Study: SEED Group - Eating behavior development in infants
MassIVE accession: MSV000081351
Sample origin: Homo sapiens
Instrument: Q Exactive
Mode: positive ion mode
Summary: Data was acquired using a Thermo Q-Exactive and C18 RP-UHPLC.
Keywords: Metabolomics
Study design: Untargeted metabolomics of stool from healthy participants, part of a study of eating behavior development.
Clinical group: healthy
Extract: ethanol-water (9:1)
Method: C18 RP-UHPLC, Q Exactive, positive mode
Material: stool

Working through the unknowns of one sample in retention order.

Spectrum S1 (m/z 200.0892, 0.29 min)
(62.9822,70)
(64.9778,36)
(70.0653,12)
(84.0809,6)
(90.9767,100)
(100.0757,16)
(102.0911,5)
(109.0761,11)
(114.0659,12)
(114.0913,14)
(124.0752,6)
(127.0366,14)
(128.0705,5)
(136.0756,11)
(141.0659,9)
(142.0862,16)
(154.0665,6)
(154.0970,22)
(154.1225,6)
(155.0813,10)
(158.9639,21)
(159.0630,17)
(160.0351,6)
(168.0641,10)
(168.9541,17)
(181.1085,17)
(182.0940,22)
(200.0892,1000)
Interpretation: Tentative composition C7H15NNaO4+. Another ion of the same compound would help confirm this.

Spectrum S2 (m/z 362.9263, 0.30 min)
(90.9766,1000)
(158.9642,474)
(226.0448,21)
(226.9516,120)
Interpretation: Probably not a sample metabolite as such: salt cluster ion, C5H5O10Na6+. (p = 0.94)

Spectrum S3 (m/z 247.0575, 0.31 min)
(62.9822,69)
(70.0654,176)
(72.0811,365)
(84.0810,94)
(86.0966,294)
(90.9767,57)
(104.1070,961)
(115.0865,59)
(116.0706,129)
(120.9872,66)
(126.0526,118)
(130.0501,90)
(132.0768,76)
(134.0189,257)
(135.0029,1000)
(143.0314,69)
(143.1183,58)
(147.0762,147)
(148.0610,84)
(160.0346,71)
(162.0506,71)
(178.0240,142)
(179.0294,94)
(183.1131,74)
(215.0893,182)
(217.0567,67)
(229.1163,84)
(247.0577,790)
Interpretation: Fragments with one fitting formula: 130.0501 C5H8NO3+, 116.0706 C5H10NO2+, 115.0865 C5H11N2O+, 86.0966 C5H12N+, 84.0810 C5H10N+, 72.0811 C4H10N+, 70.0654 C4H8N+. No formula scored well. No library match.
